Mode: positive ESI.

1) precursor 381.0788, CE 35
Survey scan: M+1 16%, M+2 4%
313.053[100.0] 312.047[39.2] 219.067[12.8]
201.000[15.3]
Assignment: Likely inorganic or metal-containing ion. This scan alone may not settle the call. Retention 6.7 min.

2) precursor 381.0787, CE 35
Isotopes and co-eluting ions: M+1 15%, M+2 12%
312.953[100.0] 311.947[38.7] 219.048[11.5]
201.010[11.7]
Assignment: Likely inorganic or metal-containing ion. Retention 6.7 min.

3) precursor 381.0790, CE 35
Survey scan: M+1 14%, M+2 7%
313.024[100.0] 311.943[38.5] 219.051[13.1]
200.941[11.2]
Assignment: Likely inorganic or metal-containing ion. This scan alone may not settle the call. Retention 6.7 min.

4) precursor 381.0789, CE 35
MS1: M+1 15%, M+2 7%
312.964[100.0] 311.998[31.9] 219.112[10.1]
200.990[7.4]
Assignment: Likely inorganic or metal-containing ion. This scan alone may not settle the call. Retention 6.7 min.

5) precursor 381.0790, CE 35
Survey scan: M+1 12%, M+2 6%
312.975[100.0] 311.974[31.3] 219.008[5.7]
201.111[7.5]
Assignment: Likely inorganic or metal-containing ion. Retention 6.8 min.

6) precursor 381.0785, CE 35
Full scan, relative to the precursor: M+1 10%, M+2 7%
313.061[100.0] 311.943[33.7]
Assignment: Likely inorganic or metal-containing ion. This scan alone may not settle the call. Retention 6.8 min.

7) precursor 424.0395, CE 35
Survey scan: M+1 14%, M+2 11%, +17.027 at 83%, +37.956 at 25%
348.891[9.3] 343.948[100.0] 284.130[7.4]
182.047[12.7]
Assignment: Likely inorganic or metal-containing ion. Retention 6.8 min.

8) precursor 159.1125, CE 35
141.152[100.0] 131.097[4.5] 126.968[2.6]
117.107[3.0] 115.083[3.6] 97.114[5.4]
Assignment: The ion is C7H15N2O2+. This scan alone may not settle the call. Some main peaks are unassigned, so the spectrum may be mixed. Retention 7.1 min.

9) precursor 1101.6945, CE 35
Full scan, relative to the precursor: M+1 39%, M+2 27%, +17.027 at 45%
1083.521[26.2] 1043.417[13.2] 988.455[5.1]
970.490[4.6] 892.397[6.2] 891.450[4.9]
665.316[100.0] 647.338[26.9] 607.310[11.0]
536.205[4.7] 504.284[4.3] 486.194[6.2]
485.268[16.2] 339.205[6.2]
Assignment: [M+H]+ of C60H92N8O11; a weak lead is Aureobasidin A, CCC(C)C1NC(=O)C2CCCN2C(=O)C(Cc2ccccc2)N(C)C(=O)C(Cc2ccccc2)NC(=O)C(C(C)C)N(C)C(=O)C(C(C)CC)OC(=O)C(C(C)(C)O)N(C)C(=O)C(CC(C)C)NC(=O)C(C(C)C)N(C)C1=O or something close to it. This scan alone may not settle the call. Retention 7.1 min.
Ranked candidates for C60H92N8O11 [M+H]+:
  52% Aureobasidin A, CCC(C)C1NC(=O)C2CCCN2C(=O)C(Cc2ccccc2)N(C)C(=O)C(Cc2ccccc2)NC(=O)C(C(C)C)N(C)C(=O)C(C(C)CC)OC(=O)C(C(C)(C)O)N(C)C(=O)C(CC(C)C)NC(=O)C(C(C)C)N(C)C1=O
  48% not listed

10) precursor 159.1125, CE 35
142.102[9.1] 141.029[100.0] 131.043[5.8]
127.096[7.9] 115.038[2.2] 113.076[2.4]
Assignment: The ion is C7H15N2O2+. This scan alone may not settle the call. Some main peaks are unassigned, so the spectrum may be mixed. Retention 7.1 min.

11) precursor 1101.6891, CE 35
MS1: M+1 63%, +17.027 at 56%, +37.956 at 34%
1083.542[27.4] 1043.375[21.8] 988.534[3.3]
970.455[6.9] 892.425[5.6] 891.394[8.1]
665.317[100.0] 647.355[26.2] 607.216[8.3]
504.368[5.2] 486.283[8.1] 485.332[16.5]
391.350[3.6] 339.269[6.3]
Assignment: [M+H]+ of C60H92N8O11; a weak lead is Aureobasidin A, CCC(C)C1NC(=O)C2CCCN2C(=O)C(Cc2ccccc2)N(C)C(=O)C(Cc2ccccc2)NC(=O)C(C(C)C)N(C)C(=O)C(C(C)CC)OC(=O)C(C(C)(C)O)N(C)C(=O)C(CC(C)C)NC(=O)C(C(C)C)N(C)C1=O or something close to it. This scan alone may not settle the call. Retention 7.1 min.
Ranked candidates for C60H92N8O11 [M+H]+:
  52% Aureobasidin A, CCC(C)C1NC(=O)C2CCCN2C(=O)C(Cc2ccccc2)N(C)C(=O)C(Cc2ccccc2)NC(=O)C(C(C)C)N(C)C(=O)C(C(C)CC)OC(=O)C(C(C)(C)O)N(C)C(=O)C(CC(C)C)NC(=O)C(C(C)C)N(C)C1=O
  48% not listed

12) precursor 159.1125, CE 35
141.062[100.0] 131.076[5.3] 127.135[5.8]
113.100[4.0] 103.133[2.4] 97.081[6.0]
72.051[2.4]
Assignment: The ion is C7H15N2O2+. This scan alone may not settle the call. Some main peaks are unassigned, so the spectrum may be mixed. Retention 7.1 min.

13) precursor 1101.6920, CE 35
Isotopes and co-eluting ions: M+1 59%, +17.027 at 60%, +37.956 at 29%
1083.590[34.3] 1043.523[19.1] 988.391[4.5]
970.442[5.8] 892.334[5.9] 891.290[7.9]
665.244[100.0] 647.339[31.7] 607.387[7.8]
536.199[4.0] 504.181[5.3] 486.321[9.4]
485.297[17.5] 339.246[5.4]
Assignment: [M+H]+ of C60H92N8O11; a weak lead is Aureobasidin A, CCC(C)C1NC(=O)C2CCCN2C(=O)C(Cc2ccccc2)N(C)C(=O)C(Cc2ccccc2)NC(=O)C(C(C)C)N(C)C(=O)C(C(C)CC)OC(=O)C(C(C)(C)O)N(C)C(=O)C(CC(C)C)NC(=O)C(C(C)C)N(C)C1=O or something close to it. This scan alone may not settle the call. Retention 7.1 min.
Ranked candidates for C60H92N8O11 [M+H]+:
  52% Aureobasidin A, CCC(C)C1NC(=O)C2CCCN2C(=O)C(Cc2ccccc2)N(C)C(=O)C(Cc2ccccc2)NC(=O)C(C(C)C)N(C)C(=O)C(C(C)CC)OC(=O)C(C(C)(C)O)N(C)C(=O)C(CC(C)C)NC(=O)C(C(C)C)N(C)C1=O
  48% not listed
Assigned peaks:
  665.244 C33H37N4O11+

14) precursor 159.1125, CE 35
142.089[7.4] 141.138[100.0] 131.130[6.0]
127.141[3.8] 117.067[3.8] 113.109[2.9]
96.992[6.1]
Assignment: The ion is C7H15N2O2+. This scan alone may not settle the call. Some main peaks are unassigned, so the spectrum may be mixed. Retention 7.1 min.

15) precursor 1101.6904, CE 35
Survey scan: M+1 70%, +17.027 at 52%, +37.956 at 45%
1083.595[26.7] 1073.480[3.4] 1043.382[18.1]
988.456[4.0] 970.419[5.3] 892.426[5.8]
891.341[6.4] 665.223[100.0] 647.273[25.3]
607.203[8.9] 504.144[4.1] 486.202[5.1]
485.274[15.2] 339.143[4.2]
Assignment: [M+H]+ of C60H92N8O11; a weak lead is Aureobasidin A, CCC(C)C1NC(=O)C2CCCN2C(=O)C(Cc2ccccc2)N(C)C(=O)C(Cc2ccccc2)NC(=O)C(C(C)C)N(C)C(=O)C(C(C)CC)OC(=O)C(C(C)(C)O)N(C)C(=O)C(CC(C)C)NC(=O)C(C(C)C)N(C)C1=O or something close to it. This scan alone may not settle the call. Retention 7.1 min.
Ranked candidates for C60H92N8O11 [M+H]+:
  52% Aureobasidin A, CCC(C)C1NC(=O)C2CCCN2C(=O)C(Cc2ccccc2)N(C)C(=O)C(Cc2ccccc2)NC(=O)C(C(C)C)N(C)C(=O)C(C(C)CC)OC(=O)C(C(C)(C)O)N(C)C(=O)C(CC(C)C)NC(=O)C(C(C)C)N(C)C1=O
  48% not listed
Assigned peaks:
  607.203 C30H31N4O10+
  665.223 C31H33N6O11+

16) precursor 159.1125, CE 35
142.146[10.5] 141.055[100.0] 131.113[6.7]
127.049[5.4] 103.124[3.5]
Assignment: The ion is C7H15N2O2+. This scan alone may not settle the call. Some main peaks are unassigned, so the spectrum may be mixed. Retention 7.2 min.

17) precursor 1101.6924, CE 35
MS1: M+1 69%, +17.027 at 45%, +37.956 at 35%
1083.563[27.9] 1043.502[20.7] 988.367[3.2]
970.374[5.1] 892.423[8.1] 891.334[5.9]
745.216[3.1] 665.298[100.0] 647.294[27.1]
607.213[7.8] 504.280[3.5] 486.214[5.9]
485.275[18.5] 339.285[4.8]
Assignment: [M+H]+ of C60H92N8O11; a weak lead is Aureobasidin A, CCC(C)C1NC(=O)C2CCCN2C(=O)C(Cc2ccccc2)N(C)C(=O)C(Cc2ccccc2)NC(=O)C(C(C)C)N(C)C(=O)C(C(C)CC)OC(=O)C(C(C)(C)O)N(C)C(=O)C(CC(C)C)NC(=O)C(C(C)C)N(C)C1=O or something close to it. This scan alone may not settle the call. Retention 7.2 min.
Ranked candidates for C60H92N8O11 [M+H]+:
  52% Aureobasidin A, CCC(C)C1NC(=O)C2CCCN2C(=O)C(Cc2ccccc2)N(C)C(=O)C(Cc2ccccc2)NC(=O)C(C(C)C)N(C)C(=O)C(C(C)CC)OC(=O)C(C(C)(C)O)N(C)C(=O)C(CC(C)C)NC(=O)C(C(C)C)N(C)C1=O
  48% not listed

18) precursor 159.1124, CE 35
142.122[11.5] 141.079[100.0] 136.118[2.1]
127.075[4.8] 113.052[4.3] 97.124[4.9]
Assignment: Likely formula C7H14N2O2 ([M+H]+, ion C7H15N2O2+). This scan alone may not settle the call. Retention 7.2 min.

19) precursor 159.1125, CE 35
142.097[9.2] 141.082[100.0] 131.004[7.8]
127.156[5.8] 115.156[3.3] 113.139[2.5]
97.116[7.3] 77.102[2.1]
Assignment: The ion is C7H15N2O2+. This scan alone may not settle the call. Some main peaks are unassigned, so the spectrum may be mixed. Retention 7.2 min.

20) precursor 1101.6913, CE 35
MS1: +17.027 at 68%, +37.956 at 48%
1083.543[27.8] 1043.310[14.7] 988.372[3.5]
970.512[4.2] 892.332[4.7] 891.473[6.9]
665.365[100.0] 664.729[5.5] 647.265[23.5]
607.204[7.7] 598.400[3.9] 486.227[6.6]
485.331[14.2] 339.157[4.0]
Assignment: [M+H]+ of C60H92N8O11; a weak lead is Aureobasidin A, CCC(C)C1NC(=O)C2CCCN2C(=O)C(Cc2ccccc2)N(C)C(=O)C(Cc2ccccc2)NC(=O)C(C(C)C)N(C)C(=O)C(C(C)CC)OC(=O)C(C(C)(C)O)N(C)C(=O)C(CC(C)C)NC(=O)C(C(C)C)N(C)C1=O or something close to it. This scan alone may not settle the call. Retention 7.2 min.
Ranked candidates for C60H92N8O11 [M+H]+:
  52% Aureobasidin A, CCC(C)C1NC(=O)C2CCCN2C(=O)C(Cc2ccccc2)N(C)C(=O)C(Cc2ccccc2)NC(=O)C(C(C)C)N(C)C(=O)C(C(C)CC)OC(=O)C(C(C)(C)O)N(C)C(=O)C(CC(C)C)NC(=O)C(C(C)C)N(C)C1=O
  48% not listed
Assigned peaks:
  607.204 C30H31N4O10+

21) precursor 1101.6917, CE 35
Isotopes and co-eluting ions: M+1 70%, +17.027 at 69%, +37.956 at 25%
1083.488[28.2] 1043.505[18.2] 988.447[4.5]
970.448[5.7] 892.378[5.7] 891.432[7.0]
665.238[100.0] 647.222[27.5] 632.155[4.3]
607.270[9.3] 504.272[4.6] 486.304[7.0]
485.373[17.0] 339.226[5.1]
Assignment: [M+H]+ of C60H92N8O11; a weak lead is Aureobasidin A, CCC(C)C1NC(=O)C2CCCN2C(=O)C(Cc2ccccc2)N(C)C(=O)C(Cc2ccccc2)NC(=O)C(C(C)C)N(C)C(=O)C(C(C)CC)OC(=O)C(C(C)(C)O)N(C)C(=O)C(CC(C)C)NC(=O)C(C(C)C)N(C)C1=O or something close to it. This scan alone may not settle the call. Retention 7.3 min.
Ranked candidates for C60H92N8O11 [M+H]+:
  52% Aureobasidin A, CCC(C)C1NC(=O)C2CCCN2C(=O)C(Cc2ccccc2)N(C)C(=O)C(Cc2ccccc2)NC(=O)C(C(C)C)N(C)C(=O)C(C(C)CC)OC(=O)C(C(C)(C)O)N(C)C(=O)C(CC(C)C)NC(=O)C(C(C)C)N(C)C1=O
  48% not listed

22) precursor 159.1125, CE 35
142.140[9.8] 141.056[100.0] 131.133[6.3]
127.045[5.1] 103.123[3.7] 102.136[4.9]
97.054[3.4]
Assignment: The ion is C7H15N2O2+. This scan alone may not settle the call. Some main peaks are unassigned, so the spectrum may be mixed. Retention 7.3 min.

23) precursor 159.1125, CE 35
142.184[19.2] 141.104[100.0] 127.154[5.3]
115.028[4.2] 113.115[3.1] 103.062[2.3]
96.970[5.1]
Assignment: Likely formula C7H14N2O2 ([M+H]+, ion C7H15N2O2+). This scan alone may not settle the call. Retention 7.3 min.
Assigned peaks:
  141.104 C7H13N2O+

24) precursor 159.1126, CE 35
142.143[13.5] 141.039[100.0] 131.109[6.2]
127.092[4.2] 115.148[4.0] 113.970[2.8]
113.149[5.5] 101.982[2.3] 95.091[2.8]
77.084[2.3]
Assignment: The ion is C7H15N2O2+. This scan alone may not settle the call. Some main peaks are unassigned, so the spectrum may be mixed. Retention 7.4 min.

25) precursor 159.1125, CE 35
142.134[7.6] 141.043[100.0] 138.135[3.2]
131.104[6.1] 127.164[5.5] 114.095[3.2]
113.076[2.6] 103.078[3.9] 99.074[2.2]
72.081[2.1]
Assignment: The ion is C7H15N2O2+. This scan alone may not settle the call. Some main peaks are unassigned, so the spectrum may be mixed. The spectrum may be mixed. Retention 7.4 min.

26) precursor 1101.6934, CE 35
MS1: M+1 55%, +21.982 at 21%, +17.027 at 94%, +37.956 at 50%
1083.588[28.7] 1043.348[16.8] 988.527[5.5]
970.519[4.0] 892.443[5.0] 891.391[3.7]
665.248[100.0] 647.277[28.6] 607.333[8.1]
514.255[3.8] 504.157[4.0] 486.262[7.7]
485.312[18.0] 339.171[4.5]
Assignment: [M+H]+ of C60H92N8O11; a weak lead is Aureobasidin A, CCC(C)C1NC(=O)C2CCCN2C(=O)C(Cc2ccccc2)N(C)C(=O)C(Cc2ccccc2)NC(=O)C(C(C)C)N(C)C(=O)C(C(C)CC)OC(=O)C(C(C)(C)O)N(C)C(=O)C(CC(C)C)NC(=O)C(C(C)C)N(C)C1=O or something close to it. Retention 7.4 min.
Ranked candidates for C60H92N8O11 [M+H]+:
  56% Aureobasidin A, CCC(C)C1NC(=O)C2CCCN2C(=O)C(Cc2ccccc2)N(C)C(=O)C(Cc2ccccc2)NC(=O)C(C(C)C)N(C)C(=O)C(C(C)CC)OC(=O)C(C(C)(C)O)N(C)C(=O)C(CC(C)C)NC(=O)C(C(C)C)N(C)C1=O
  44% not listed
Assigned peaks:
  665.248 C33H37N4O11+

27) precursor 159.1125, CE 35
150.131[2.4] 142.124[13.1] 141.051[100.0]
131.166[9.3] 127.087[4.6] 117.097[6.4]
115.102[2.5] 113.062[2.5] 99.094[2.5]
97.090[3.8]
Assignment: The ion is C7H15N2O2+. This scan alone may not settle the call. Some main peaks are unassigned, so the spectrum may be mixed. Retention 7.4 min.

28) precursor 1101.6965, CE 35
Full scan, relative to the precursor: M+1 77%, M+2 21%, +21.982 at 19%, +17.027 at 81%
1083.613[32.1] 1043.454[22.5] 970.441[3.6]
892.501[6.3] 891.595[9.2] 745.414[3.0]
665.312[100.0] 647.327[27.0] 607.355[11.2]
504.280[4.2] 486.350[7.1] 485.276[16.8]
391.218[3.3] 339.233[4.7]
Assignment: [M+H]+ of C60H92N8O11; a weak lead is Aureobasidin A, CCC(C)C1NC(=O)C2CCCN2C(=O)C(Cc2ccccc2)N(C)C(=O)C(Cc2ccccc2)NC(=O)C(C(C)C)N(C)C(=O)C(C(C)CC)OC(=O)C(C(C)(C)O)N(C)C(=O)C(CC(C)C)NC(=O)C(C(C)C)N(C)C1=O or something close to it. Retention 7.5 min.
Ranked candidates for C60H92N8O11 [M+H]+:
  56% Aureobasidin A, CCC(C)C1NC(=O)C2CCCN2C(=O)C(Cc2ccccc2)N(C)C(=O)C(Cc2ccccc2)NC(=O)C(C(C)C)N(C)C(=O)C(C(C)CC)OC(=O)C(C(C)(C)O)N(C)C(=O)C(CC(C)C)NC(=O)C(C(C)C)N(C)C1=O
  44% not listed
Assigned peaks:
  892.501 C48H70N5O11+

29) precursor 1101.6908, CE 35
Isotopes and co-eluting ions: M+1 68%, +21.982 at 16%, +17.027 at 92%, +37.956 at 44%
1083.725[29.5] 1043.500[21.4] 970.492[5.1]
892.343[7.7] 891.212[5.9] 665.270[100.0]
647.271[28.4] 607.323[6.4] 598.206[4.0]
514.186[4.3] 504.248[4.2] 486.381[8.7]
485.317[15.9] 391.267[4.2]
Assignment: [M+H]+ of C60H92N8O11; a weak lead is Aureobasidin A, CCC(C)C1NC(=O)C2CCCN2C(=O)C(Cc2ccccc2)N(C)C(=O)C(Cc2ccccc2)NC(=O)C(C(C)C)N(C)C(=O)C(C(C)CC)OC(=O)C(C(C)(C)O)N(C)C(=O)C(CC(C)C)NC(=O)C(C(C)C)N(C)C1=O or something close to it. This scan alone may not settle the call. Retention 7.5 min.
Ranked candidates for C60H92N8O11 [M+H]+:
  52% Aureobasidin A, CCC(C)C1NC(=O)C2CCCN2C(=O)C(Cc2ccccc2)N(C)C(=O)C(Cc2ccccc2)NC(=O)C(C(C)C)N(C)C(=O)C(C(C)CC)OC(=O)C(C(C)(C)O)N(C)C(=O)C(CC(C)C)NC(=O)C(C(C)C)N(C)C1=O
  11% CCC(C)C1OC(=O)C(C(C)(C)O)N(C)C(=O)C(CC(C)C)NC(=O)C(C(C)C)N(C)C(=O)C(CC(C)C)NC(=O)C2CCCN2C(=O)C(Cc2ccccc2)N(C)C(=O)C(Cc2ccccc2)NC(=O)C(C(C)C)N(C)C1=O
  4% CCC(C)C1NC(=O)C2CCCN2C(=O)C(Cc2ccccc2)N(C)C(=O)C(Cc2ccccc2)NC(=O)C(C(C)C)N(C)C(=O)C(C(C)CC)OC(=O)C(C(O)CC)N(C)C(=O)C(CC(C)C)NC(=O)C(C(C)C)N(C)C1=O
  4% CCC(C)C1N=C(O)C2CCCN2C(=O)C(C(O)c2ccccc2)N(C)C(=O)C(Cc2ccccc2)N=C(O)C(C(C)C)N(C)C(=O)C(C(C)CC)OC(=O)C(C(C)C)N(C)C(=O)C(CC(C)C)N=C(O)C(C(C)C)N(C)C1=O
  3% CCC(C)C1NC(=O)C2CCCN2C(=O)C(Cc2ccccc2)N(C)C(=O)C(Cc2ccccc2)NC(=O)C(C(C)C)N(C)C(=O)C(C(C)CC)OC(=O)C(C(C)CO)N(C)C(=O)C(CC(C)C)NC(=O)C(C(C)C)N(C)C1=O
  26% not listed

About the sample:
Species named by the depositors: Brassica oleracea var. capitata
Instrument: LTQ-FT (Thermo Fisher Scientific)
Sample: organism: Brassica oleracea var. capitata; tissue: leaf; cultivar: Satsuki Jouou
Study: Comparison of leaf metabolites among cabbage varieties
